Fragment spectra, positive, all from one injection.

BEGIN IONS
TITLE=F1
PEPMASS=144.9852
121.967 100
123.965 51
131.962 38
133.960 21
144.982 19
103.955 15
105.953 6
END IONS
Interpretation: Likely inorganic or metal-containing ion. Retention 18.4 min.

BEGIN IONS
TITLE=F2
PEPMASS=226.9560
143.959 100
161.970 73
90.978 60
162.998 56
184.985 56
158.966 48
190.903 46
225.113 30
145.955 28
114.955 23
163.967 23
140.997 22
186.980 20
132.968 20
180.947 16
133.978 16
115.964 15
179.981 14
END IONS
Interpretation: Likely inorganic or metal-containing ion. Retention 18.3 min.

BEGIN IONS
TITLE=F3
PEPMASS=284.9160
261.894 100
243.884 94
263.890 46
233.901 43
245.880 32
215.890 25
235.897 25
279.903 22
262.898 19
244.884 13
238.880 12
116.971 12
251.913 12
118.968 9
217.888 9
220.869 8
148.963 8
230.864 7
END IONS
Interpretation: Likely inorganic or metal-containing ion. Retention 18.4 min.

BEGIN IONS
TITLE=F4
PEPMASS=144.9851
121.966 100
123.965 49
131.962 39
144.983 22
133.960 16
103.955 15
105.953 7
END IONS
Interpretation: Likely inorganic or metal-containing ion. Retention 18.3 min.

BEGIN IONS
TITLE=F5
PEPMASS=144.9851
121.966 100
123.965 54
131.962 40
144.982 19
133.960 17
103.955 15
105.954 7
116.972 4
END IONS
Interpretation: Likely inorganic or metal-containing ion. Retention 18.4 min.

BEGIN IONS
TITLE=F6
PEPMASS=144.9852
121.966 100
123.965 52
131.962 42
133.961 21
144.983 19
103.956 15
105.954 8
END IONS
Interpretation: Likely inorganic or metal-containing ion. Retention 18.3 min.

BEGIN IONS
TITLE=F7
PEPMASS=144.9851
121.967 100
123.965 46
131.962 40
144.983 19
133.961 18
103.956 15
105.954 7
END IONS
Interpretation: Likely inorganic or metal-containing ion. Retention 18.3 min.

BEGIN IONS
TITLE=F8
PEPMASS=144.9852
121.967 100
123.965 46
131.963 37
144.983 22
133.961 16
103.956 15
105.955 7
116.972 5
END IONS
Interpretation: Likely inorganic or metal-containing ion. Retention 18.2 min.

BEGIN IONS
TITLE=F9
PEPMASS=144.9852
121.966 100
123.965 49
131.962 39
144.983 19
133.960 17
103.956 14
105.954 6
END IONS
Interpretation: Likely inorganic or metal-containing ion. Retention 18.3 min.

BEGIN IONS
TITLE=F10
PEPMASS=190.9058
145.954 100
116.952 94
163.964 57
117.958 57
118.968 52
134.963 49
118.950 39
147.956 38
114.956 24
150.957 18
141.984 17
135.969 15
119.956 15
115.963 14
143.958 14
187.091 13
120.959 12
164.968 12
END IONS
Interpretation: Likely inorganic or metal-containing ion. Retention 18.2 min.

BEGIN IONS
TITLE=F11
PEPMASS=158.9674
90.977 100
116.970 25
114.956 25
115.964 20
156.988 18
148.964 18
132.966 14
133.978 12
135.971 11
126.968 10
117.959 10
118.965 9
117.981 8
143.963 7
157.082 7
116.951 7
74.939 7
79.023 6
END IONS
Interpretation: Likely inorganic or metal-containing ion. Retention 18.4 min.

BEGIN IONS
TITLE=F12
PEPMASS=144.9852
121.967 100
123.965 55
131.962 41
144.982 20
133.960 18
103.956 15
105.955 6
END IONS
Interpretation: Likely inorganic or metal-containing ion. Retention 18.4 min.

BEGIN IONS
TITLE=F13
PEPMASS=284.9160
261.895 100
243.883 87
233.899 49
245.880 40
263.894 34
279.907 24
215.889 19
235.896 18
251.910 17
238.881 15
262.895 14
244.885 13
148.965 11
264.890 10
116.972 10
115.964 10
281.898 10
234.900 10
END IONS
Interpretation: Likely inorganic or metal-containing ion. Retention 18.4 min.

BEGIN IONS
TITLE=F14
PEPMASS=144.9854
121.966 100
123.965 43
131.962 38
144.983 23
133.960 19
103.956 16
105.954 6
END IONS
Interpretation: Likely inorganic or metal-containing ion. Retention 18.3 min.

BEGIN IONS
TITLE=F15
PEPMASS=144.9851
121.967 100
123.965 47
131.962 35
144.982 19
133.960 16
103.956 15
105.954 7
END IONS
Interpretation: Likely inorganic or metal-containing ion. Retention 18.2 min.

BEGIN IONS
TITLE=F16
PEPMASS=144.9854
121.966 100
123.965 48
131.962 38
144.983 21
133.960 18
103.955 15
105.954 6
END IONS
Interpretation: Likely inorganic or metal-containing ion. Retention 18.3 min.

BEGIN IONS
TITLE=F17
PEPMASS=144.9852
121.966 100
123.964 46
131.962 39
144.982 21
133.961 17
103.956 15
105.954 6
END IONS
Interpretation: Likely inorganic or metal-containing ion. Retention 18.4 min.

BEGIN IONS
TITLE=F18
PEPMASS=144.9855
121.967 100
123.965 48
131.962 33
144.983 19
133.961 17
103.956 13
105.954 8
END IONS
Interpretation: Likely inorganic or metal-containing ion. Retention 18.2 min.

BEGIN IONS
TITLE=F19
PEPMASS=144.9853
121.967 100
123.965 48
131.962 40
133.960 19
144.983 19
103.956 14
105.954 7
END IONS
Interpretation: Likely inorganic or metal-containing ion. Retention 18.5 min.

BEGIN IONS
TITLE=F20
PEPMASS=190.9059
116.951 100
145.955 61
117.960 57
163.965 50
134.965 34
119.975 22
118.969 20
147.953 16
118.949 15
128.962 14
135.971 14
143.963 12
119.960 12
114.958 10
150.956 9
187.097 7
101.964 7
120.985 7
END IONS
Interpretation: Likely inorganic or metal-containing ion. Retention 18.3 min.

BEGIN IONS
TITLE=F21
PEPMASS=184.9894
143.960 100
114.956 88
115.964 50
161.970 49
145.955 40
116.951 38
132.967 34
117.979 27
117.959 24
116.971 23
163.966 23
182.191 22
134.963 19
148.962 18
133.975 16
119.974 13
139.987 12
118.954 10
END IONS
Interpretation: Likely inorganic or metal-containing ion. Retention 18.4 min.

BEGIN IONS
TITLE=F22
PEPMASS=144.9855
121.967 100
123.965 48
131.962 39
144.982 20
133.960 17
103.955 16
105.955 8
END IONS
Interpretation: Likely inorganic or metal-containing ion. Retention 18.2 min.

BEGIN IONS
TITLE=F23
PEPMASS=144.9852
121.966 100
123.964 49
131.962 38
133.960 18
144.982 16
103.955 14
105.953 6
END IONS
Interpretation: Likely inorganic or metal-containing ion. Retention 18.4 min.

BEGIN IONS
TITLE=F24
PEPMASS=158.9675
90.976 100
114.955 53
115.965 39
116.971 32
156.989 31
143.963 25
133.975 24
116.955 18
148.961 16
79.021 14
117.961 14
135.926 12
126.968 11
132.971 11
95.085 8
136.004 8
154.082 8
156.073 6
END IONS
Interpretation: Likely inorganic or metal-containing ion. Retention 18.3 min.

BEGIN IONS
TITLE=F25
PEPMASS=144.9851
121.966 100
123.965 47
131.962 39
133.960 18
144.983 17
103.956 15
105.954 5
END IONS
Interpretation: Likely inorganic or metal-containing ion. Retention 18.5 min.

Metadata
MS platform: Maxis II HD Bruker q-TOF
Method: filtering window 10 Da
Run type: blank
Study: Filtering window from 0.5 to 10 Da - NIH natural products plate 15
Tags: Spectral libraries, Filtering windows, NIH
